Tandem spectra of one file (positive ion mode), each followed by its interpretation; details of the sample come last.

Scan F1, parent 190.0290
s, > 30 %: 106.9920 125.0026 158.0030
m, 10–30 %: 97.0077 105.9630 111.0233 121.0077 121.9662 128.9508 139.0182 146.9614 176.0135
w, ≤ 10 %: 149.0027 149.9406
Reads as inorganic or metal-containing ion. A better scan would help confirm this. Confidence 0.78. Retention time: 0.7 min.

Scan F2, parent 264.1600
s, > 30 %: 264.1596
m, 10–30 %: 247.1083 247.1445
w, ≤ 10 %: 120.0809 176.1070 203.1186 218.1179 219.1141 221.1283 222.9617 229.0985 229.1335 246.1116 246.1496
Ion formula C15H22NO3+; adduct and structure open. A better scan would help confirm this. Retention time: 0.7 min.

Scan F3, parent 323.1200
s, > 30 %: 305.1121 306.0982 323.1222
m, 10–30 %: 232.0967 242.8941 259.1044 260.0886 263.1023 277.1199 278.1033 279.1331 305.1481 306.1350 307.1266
Mass differences fit CH2O2 + H2O to 259.1044. Retention time: 0.7 min.

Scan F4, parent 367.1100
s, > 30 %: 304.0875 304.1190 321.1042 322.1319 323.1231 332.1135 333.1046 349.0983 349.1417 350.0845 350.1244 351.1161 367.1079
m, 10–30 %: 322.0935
Reads as metal adduct ion. Confidence 0.55. Retention time: 0.7 min.

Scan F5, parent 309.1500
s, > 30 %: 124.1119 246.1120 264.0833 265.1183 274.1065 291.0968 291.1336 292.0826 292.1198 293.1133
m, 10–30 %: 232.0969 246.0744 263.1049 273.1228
Low-mass fragments fit 124.1119 C8H14N+. Retention time: 0.7 min.

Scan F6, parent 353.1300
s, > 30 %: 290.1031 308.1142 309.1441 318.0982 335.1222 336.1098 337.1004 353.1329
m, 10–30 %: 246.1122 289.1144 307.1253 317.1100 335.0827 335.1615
Mass differences fit 2 H2O to 317.1100, CH2O2 to 307.1253, CH2O2 + H2O to 289.1144. Retention time: 0.7 min.

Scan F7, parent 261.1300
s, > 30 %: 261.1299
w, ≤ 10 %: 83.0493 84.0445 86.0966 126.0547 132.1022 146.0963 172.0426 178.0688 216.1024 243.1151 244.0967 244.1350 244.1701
No confident match or formula. Retention time: 0.7 min.

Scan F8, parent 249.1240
s, > 30 %: 231.1131 [C13H15N2O2+ (loss of H2O)] 249.1243 [C13H17N2O3+ (precursor)]
m, 10–30 %: 208.9550 226.9217 231.1483 232.0966 [C13H14NO3+ (loss of NH3)] 232.1340
w, ≤ 10 %: 203.1187 [C12H15N2O+ (loss of CH2O2)] 204.1012 [C12H14NO2+ (loss of CH3NO)] 204.1377 206.1162 [C12H16NO2+ (loss of HNCO)] 217.0967 [C12H13N2O2+ (loss of CH4O)] 232.1157 244.9325
Ion formula probably C13H17N2O3+. Confidence 0.58. Retention time: 0.7 min.

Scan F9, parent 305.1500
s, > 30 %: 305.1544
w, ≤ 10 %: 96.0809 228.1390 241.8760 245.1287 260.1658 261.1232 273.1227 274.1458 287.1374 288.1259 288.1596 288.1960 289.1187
Mass differences fit CH4O to 273.1227, C2H4O2 to 245.1287. Low-mass fragments fit 96.0809 C6H10N+. Retention time: 0.7 min.

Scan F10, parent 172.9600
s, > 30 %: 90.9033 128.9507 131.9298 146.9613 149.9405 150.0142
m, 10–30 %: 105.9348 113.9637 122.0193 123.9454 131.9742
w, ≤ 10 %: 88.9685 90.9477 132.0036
Reads as inorganic or metal-containing ion. Confidence 0.80. Retention time: 0.7 min.

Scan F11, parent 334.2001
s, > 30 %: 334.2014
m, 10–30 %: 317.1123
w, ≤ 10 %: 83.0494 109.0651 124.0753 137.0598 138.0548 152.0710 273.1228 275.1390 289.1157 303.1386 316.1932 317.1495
Unknown. Retention time: 0.7 min.

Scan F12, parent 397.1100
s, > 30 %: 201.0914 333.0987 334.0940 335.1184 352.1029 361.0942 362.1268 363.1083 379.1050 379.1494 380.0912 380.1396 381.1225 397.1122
Reads as calcium adduct ion (CaC16H25N2O5S+). Confidence 0.57. Retention time: 0.7 min.

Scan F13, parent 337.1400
s, > 30 %: 319.1282 [C16H19N2O5+ (loss of H2O)] 320.1165 337.1392 [C16H21N2O6+ (precursor)]
m, 10–30 %: 124.0758 [C7H10NO+] 232.0969 [C13H14NO3+] 274.1080 [C15H16NO4+ (loss of CH5NO2)] 291.0935 291.1318 292.1212 293.1135 [C14H17N2O5+ (loss of C2H4O)] 293.1494 [C15H21N2O4+ (loss of CO2)] 302.1012 [C16H16NO5+ (loss of H2O + NH3)] 319.0901 321.1078 [C15H17N2O6+ (loss of CH4)]
Ion formula probably C16H21N2O6+. The call may need more than this one scan. Confidence 0.67. Retention time: 0.7 min.

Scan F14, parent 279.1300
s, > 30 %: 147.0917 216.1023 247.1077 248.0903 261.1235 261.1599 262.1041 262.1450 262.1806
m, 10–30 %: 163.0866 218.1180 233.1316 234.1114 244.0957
Mass differences fit NH3 to 262.1041. Retention time: 0.7 min.

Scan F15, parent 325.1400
s, > 30 %: 307.1284 [C15H19N2O5+ (loss of H2O)] 308.1137 [C15H18NO6+ (loss of NH3)] 325.1401 [C15H21N2O6+ (precursor)]
m, 10–30 %: 124.0758 [C7H10NO+] 218.1173 [C13H16NO2+] 244.0967 [C14H14NO3+ (loss of CH7NO3)] 262.1077 [C14H16NO4+ (loss of CH5NO2)] 279.1331 [C14H19N2O4+ (loss of CH2O2)] 280.1194 [C14H18NO5+ (loss of CH3NO)] 289.1168 [C15H17N2O4+ (loss of 2 H2O)] 290.1026 [C15H16NO5+ (loss of H2O + NH3)] 307.0909 308.0769 309.1071 [C14H17N2O6+ (loss of CH4)]
C15H21N2O6+; most likely C15H20N2O6 as [M+H]+. No structure assigned. Confidence 0.78. Retention time: 0.7 min.

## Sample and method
Source given for the study: environmental samples
Instrument: Q Exactive
Preparation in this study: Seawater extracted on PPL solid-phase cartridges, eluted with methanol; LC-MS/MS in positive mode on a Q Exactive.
Material: seawater dissolved organic matter
Extract: PPL solid-phase extraction
Method: positive mode
Project: Marine DOM Hawaii K-Bay Survey
MassIVE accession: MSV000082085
